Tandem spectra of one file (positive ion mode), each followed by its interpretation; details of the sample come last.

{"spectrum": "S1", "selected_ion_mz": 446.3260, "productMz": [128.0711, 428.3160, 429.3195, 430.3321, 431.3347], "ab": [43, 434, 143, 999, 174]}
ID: The ion is C27H44NO4+. RT = 4.8 min

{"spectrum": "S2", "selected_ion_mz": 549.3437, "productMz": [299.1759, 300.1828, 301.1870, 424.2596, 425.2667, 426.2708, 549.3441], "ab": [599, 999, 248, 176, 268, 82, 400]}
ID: C32H45N4O4+; most likely C32H44N4O4 as [M+H]+. No structure assigned. A better scan would help confirm this. Estimated probability 0.88. RT = 5.1 min.
Peak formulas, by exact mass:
  549.3441: C32H45N4O4+ (precursor)
  425.2667: C27H37O4+
  424.2596: C25H34N3O3+
  299.1759: C18H23N2O2+

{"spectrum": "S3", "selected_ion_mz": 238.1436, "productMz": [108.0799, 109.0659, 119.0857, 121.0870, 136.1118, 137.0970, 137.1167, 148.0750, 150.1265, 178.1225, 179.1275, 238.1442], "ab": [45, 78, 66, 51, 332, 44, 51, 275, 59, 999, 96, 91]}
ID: C13H20NO3+; most likely C13H19NO3 as [M+H]+. No structure assigned. Estimated probability 0.85. RT = 5.4 min.
Peak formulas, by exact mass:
  238.1442: C13H20NO3+ (precursor)
  178.1225: C11H16NO+
  150.1265: C10H16N+
  148.0750: C9H10NO+
  137.0970: C9H13O+
  136.1118: C9H14N+
  121.0870: C5H13O3+
  119.0857: C9H11+
  109.0659: C7H9O+
  108.0799: C7H10N+

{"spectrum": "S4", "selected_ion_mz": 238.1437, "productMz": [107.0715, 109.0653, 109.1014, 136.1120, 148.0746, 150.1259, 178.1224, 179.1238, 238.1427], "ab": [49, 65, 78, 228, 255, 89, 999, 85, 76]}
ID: C13H20NO3+; most likely C13H19NO3 as [M+H]+. No structure assigned. Estimated probability 0.85. RT = 5.5 min.
Peak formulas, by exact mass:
  238.1427: C13H20NO3+ (precursor)
  178.1224: C11H16NO+
  148.0746: C9H10NO+
  136.1120: C9H14N+
  109.1014: C8H13+
  109.0653: C7H9O+
  107.0715: C4H11O3+

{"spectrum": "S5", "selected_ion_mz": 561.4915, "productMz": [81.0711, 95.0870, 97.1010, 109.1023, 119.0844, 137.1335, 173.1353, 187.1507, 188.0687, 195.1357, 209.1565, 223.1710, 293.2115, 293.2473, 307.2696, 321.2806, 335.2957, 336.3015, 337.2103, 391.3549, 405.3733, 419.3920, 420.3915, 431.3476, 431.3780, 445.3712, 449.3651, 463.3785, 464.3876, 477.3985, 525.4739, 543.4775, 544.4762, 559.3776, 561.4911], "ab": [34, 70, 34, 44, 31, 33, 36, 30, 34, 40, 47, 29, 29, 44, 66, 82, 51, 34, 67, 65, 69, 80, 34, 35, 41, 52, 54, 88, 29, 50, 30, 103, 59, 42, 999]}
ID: Ion formula probably C36H65O4+. A better scan would help confirm this. Estimated probability 0.78. RT = 7.3 min.
Peak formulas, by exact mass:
  561.4911: C36H65O4+ (precursor)
  543.4775: C36H63O3+
  463.3785: C29H51O4+
  449.3651: C28H49O4+
  445.3712: C29H49O3+
  419.3920: C28H51O2+
  405.3733: C27H49O2+
  391.3549: C26H47O2+
  335.2957: C22H39O2+
  321.2806: C21H37O2+
  293.2473: C19H33O2+
  293.2115: C18H29O3+
  223.1710: C14H23O2+
  137.1335: C10H17+
  119.0844: C9H11+
  109.1023: C8H13+
  97.1010: C7H13+
  81.0711: C6H9+

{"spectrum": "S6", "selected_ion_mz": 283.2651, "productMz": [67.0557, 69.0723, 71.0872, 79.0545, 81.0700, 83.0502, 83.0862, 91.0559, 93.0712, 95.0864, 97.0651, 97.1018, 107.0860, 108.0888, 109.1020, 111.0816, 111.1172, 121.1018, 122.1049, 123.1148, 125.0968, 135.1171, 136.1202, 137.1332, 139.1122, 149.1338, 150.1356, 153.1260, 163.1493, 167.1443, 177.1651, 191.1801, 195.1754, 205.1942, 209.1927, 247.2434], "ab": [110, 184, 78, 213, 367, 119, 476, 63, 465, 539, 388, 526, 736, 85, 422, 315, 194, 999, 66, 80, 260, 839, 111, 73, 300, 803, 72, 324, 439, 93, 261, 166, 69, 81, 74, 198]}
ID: Ion formula probably C18H35O2+. A better scan would help confirm this. Estimated probability 0.83. RT = 7.6 min.
Peak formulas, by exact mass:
  247.2434: C18H31+
  205.1942: C15H25+
  195.1754: C13H23O+
  167.1443: C11H19O+
  149.1338: C11H17+
  139.1122: C9H15O+
  137.1332: C10H17+
  135.1171: C10H15+
  125.0968: C8H13O+
  121.1018: C9H13+
  111.1172: C8H15+
  111.0816: C7H11O+
  109.1020: C8H13+
  107.0860: C8H11+
  97.1018: C7H13+
  97.0651: C6H9O+
  95.0864: C7H11+
  93.0712: C7H9+
  83.0862: C6H11+
  83.0502: C5H7O+
  81.0700: C6H9+
  79.0545: C6H7+

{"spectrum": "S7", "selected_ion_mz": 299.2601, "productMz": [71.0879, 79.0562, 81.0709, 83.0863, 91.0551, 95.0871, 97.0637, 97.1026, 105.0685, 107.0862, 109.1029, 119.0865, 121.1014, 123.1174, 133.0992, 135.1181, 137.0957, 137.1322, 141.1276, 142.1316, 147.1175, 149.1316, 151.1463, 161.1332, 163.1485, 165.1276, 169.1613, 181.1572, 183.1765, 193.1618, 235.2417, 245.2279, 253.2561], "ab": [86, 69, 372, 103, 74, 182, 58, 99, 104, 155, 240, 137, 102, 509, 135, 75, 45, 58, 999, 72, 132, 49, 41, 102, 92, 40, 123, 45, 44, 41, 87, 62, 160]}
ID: Tentatively 10-Oxooctadecanoic acid, CCCCCCCCC(=O)CCCCCCCCC(=O)O (C18H34O3, [M+H]+). Likely class: Fatty Acyls. Estimated probability 0.64. RT = 7.8 min.
Structure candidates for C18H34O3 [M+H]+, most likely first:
  10-Oxooctadecanoic acid, CCCCCCCCC(=O)CCCCCCCCC(=O)O, p=0.64
  none of these, p=0.36
Peak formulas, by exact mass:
  245.2279: C18H29+
  235.2417: C17H31+
  163.1485: C12H19+
  161.1332: C12H17+
  149.1316: C11H17+
  147.1175: C11H15+
  141.1276: C9H17O+
  137.1322: C10H17+
  137.0957: C9H13O+
  135.1181: C10H15+
  123.1174: C9H15+
  121.1014: C9H13+
  119.0865: C9H11+
  107.0862: C8H11+
  97.0637: C6H9O+
  91.0551: C7H7+
  83.0863: C6H11+
  81.0709: C6H9+

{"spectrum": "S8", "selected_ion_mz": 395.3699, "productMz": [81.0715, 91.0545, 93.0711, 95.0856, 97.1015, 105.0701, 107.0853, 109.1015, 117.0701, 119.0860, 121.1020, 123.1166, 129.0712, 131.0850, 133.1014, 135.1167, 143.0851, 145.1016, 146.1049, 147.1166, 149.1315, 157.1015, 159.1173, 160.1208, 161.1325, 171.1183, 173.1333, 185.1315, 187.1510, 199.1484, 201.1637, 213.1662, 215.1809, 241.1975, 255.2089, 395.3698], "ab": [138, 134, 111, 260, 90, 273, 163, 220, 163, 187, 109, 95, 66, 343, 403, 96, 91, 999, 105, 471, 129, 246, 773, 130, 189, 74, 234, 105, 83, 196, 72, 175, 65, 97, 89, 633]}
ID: Ion formula probably C29H47+. Likely class: Steroids and steroid derivatives. Estimated probability 0.88. RT = 8.2 min.
Structure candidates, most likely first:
  Ikshusterol, CCC(CCC(C)C1CCC2C3C(O)C=C4CC(O)CCC4(C)C3CCC12C)C(C)C as [M+H-2H2O]+, p=0.19
  Stigmast-4-ene-3,6-diol, CCC(CCC(C)C1CCC2C3CC(O)C4=CC(O)CCC4(C)C3CCC12C)C(C)C as [M+H-2H2O]+, p=0.04
  CCC(CCC(C)C1CCC2C3C=CC4=CC=CCC4(C)C3CCC12C)C(C)C as [M+H]+, p=0.04
  none of these, p=0.73
Peak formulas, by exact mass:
  395.3698: C29H47+ (precursor)
  255.2089: C19H27+
  215.1809: C16H23+
  201.1637: C15H21+
  199.1484: C15H19+
  185.1315: C14H17+
  173.1333: C13H17+
  171.1183: C13H15+
  161.1325: C12H17+
  159.1173: C12H15+
  157.1015: C12H13+
  149.1315: C11H17+
  147.1166: C11H15+
  145.1016: C11H13+
  143.0851: C11H11+
  135.1167: C10H15+
  133.1014: C10H13+
  131.0850: C10H11+
  129.0712: C10H9+
  123.1166: C9H15+
  121.1020: C9H13+
  119.0860: C9H11+
  117.0701: C9H9+
  109.1015: C8H13+
  107.0853: C8H11+
  105.0701: C8H9+
  97.1015: C7H13+
  95.0856: C7H11+
  93.0711: C7H9+
  91.0545: C7H7+

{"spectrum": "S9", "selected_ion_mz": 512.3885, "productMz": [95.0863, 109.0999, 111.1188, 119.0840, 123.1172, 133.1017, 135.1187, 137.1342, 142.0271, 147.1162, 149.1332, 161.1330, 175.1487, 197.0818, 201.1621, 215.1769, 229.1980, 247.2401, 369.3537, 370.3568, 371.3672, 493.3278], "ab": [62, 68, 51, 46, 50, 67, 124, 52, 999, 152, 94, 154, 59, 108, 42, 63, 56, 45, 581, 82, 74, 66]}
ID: C29H55NO4P+; most likely C29H54NO4P as [M+H]+. No structure assigned. Likely class: Steroids and steroid derivatives. Estimated probability 0.79. RT = 8.6 min.
Structure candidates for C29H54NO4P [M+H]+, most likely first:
  CC(C)CCCC(C)C1CCC2C3CCC4CC(OP(=O)(O)OCCN)CCC4(C)C3CCC12C (in silico), p=0.16
  none of these, p=0.84
Peak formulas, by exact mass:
  371.3672: C27H47+
  369.3537: C27H45+
  247.2401: C18H31+
  175.1487: C13H19+
  161.1330: C12H17+
  149.1332: C11H17+
  147.1162: C11H15+
  142.0271: C2H9NO4P+
  133.1017: C10H13+
  123.1172: C9H15+
  109.0999: C8H13+
  95.0863: C7H11+

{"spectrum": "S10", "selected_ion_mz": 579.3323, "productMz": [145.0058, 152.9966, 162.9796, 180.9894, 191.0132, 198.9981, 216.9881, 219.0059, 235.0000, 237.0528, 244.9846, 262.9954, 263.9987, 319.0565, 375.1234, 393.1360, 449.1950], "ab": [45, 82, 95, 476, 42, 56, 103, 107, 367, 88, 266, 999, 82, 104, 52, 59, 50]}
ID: C28H52O10P+; most likely C28H51O10P as [M+H]+. No structure assigned. A better scan would help confirm this. Estimated probability 0.79. RT = 8.7 min.
Structure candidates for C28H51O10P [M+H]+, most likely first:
  CCCCOC(=O)CC(C(=O)OCCCC)P(=O)(OCCCC)C(CC(=O)OCCCC)C(=O)OCCCC (in silico), p=0.13
  none of these, p=0.87
Peak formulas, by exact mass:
  449.1950: C20H34O9P+
  262.9954: C8H8O8P+
  244.9846: C8H6O7P+
  235.0000: C7H8O7P+
  216.9881: C7H6O6P+
  180.9894: C4H6O6P+
  162.9796: C4H4O5P+
  145.0058: C5H6O3P+

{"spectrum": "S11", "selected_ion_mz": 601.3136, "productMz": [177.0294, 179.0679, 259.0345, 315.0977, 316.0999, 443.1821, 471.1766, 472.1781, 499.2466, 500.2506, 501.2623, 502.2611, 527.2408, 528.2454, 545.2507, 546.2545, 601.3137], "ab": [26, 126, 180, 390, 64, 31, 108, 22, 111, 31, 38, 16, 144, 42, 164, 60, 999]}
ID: C28H51NaO10P+; most likely C28H51O10P as [M+Na]+. No structure assigned. Estimated probability 0.85. RT = 8.7 min.
Peak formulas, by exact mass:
  601.3137: C28H51NaO10P+ (precursor)
  545.2507: C24H43NaO10P+
  527.2408: C24H41NaO9P+
  471.1766: C20H33NaO9P+
  443.1821: C19H33NaO8P+
  179.0679: C8H12NaO3+
  177.0294: C4H11NaO4P+

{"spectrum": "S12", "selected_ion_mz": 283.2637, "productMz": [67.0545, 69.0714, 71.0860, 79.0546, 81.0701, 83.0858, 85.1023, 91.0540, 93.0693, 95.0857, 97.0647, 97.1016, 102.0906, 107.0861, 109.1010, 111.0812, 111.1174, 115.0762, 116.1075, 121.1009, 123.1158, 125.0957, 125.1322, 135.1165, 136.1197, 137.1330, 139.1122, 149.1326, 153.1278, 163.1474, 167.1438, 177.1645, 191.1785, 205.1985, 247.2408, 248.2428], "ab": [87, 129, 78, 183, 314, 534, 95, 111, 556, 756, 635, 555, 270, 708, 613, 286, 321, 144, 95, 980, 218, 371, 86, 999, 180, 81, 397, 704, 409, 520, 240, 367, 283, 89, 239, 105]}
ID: C18H35O2+; most likely C18H34O2 as [M+H]+. No structure assigned. Likely class: Fatty Acyls. Estimated probability 0.85. RT = 9.0 min.
Peak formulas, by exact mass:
  247.2408: C18H31+
  167.1438: C11H19O+
  153.1278: C10H17O+
  149.1326: C11H17+
  139.1122: C9H15O+
  137.1330: C10H17+
  135.1165: C10H15+
  125.1322: C9H17+
  125.0957: C8H13O+
  123.1158: C9H15+
  121.1009: C9H13+
  115.0762: C6H11O2+
  111.1174: C8H15+
  111.0812: C7H11O+
  109.1010: C8H13+
  107.0861: C8H11+
  97.1016: C7H13+
  97.0647: C6H9O+
  95.0857: C7H11+
  93.0693: C7H9+
  91.0540: C7H7+
  85.1023: C6H13+
  83.0858: C6H11+
  81.0701: C6H9+
  79.0546: C6H7+
  71.0860: C5H11+
  67.0545: C5H7+

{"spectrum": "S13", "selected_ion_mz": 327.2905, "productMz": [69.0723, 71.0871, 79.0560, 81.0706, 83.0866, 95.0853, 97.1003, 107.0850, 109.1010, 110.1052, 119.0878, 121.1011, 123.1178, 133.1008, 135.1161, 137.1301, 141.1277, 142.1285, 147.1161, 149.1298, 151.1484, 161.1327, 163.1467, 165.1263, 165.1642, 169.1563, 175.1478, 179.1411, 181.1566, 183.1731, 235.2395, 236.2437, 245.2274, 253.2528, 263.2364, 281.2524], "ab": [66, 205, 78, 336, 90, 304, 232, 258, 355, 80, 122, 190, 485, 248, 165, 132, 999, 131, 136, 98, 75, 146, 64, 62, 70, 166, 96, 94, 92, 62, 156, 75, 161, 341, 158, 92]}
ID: Ion formula probably C20H39O3+. A better scan would help confirm this. Estimated probability 0.82. RT = 9.0 min.
Peak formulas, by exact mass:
  263.2364: C18H31O+
  253.2528: C17H33O+
  245.2274: C18H29+
  183.1731: C12H23O+
  175.1478: C13H19+
  165.1642: C12H21+
  165.1263: C11H17O+
  161.1327: C12H17+
  151.1484: C11H19+
  147.1161: C11H15+
  141.1277: C9H17O+
  135.1161: C10H15+
  133.1008: C10H13+
  123.1178: C9H15+
  121.1011: C9H13+
  109.1010: C8H13+
  107.0850: C8H11+
  97.1003: C7H13+
  95.0853: C7H11+
  83.0866: C6H11+
  81.0706: C6H9+

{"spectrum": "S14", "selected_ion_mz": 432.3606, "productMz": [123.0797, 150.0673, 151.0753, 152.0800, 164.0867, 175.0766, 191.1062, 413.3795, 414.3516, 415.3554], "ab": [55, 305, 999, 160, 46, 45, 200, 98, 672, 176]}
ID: Mass differences fit H2O to 414.3516. Ranked ion formulas (unconfirmed): C26H46N3O2+, score 0.85. Top candidate: [M+H]+ of C26H45N3O2. Assuming C26H46N3O2+: peaks explained: 414.3516 C26H44N3O+, 191.1062 C12H15O2+, 175.0766 C11H11O2+, 151.0753 C9H11O2+, 150.0673 C7H8N3O+, 123.0797 C8H11O+. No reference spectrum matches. RT = 9.1 min

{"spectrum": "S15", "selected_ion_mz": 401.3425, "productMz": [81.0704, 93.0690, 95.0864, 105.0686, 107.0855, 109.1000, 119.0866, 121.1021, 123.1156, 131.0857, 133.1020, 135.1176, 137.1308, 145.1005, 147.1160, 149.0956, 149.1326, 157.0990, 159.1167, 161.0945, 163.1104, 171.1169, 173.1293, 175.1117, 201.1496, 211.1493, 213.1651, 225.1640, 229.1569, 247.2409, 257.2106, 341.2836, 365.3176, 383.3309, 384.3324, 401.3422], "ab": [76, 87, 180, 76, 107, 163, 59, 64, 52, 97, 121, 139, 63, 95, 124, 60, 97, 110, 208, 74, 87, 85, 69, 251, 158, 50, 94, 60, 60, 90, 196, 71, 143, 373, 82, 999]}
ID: Tentatively CC(C)CCCC(C)C1CCC2C3C(=O)C=C4CCCC(O)C4(C)C3CCC12C or a related isomer (C27H44O2, [M+H]+). Likely class: Steroids and steroid derivatives. Estimated probability 0.51. RT = 9.4 min.
Structure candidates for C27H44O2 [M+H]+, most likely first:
  7-Oxocholesterol, CC(C)CCCC(C)C1CCC2C3C(=O)C=C4CC(O)CCC4(C)C3CCC12C, p=0.30
  CC(C)CCCC(C)C1CCC2C3C(=O)C=C4CCCC(O)C4(C)C3CCC12C, p=0.06
  CC(C)CCCC(C)C1CCC2C3C(C=O)=C4CC(O)CCC4(C)C3CCC12C, p=0.05
  CC(C)CCCC(C)C1CCC2C3CC(=O)C4=CC(O)CCC4(C)C3CCC12C (in silico), p=0.03
  CC(C)CCCC(C)C1CCC2C3CC(=O)C4CC5OC5CC4(C)C3CCC12C, p=0.03
  none of these, p=0.53
Peak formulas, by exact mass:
  401.3422: C27H45O2+ (precursor)
  383.3309: C27H43O+
  365.3176: C27H41+
  341.2836: C24H37O+
  247.2409: C18H31+
  229.1569: C16H21O+
  213.1651: C16H21+
  211.1493: C16H19+
  175.1117: C12H15O+
  171.1169: C13H15+
  159.1167: C12H15+
  149.1326: C11H17+
  149.0956: C10H13O+
  147.1160: C11H15+
  145.1005: C11H13+
  135.1176: C10H15+
  133.1020: C10H13+
  131.0857: C10H11+
  123.1156: C9H15+
  121.1021: C9H13+
  119.0866: C9H11+
  109.1000: C8H13+
  107.0855: C8H11+
  105.0686: C8H9+
  95.0864: C7H11+
  93.0690: C7H9+
  81.0704: C6H9+

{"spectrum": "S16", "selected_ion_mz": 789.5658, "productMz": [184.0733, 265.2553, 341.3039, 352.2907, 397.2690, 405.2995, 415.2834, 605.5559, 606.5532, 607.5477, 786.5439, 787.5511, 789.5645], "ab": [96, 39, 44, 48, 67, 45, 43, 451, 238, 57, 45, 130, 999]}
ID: Ion formula probably C43H82O10P+. Estimated probability 0.66. RT = 9.5 min.
Peak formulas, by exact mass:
  789.5645: C43H82O10P+ (precursor)
  605.5559: C39H73O4+
  405.2995: C25H41O4+
  341.3039: C21H41O3+

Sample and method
Sample origin: Homo sapiens
MS platform: maXis
Preparation in this study: Standard methanol extraction of feces; C18 reversed-phase UHPLC; Bruker maXis Impact Q-TOF, positive mode LC-MS/MS.
Study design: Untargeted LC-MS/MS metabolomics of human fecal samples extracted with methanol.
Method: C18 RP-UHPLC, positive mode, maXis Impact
Material: feces
Extract: methanol
Dataset: DDW fecal samples
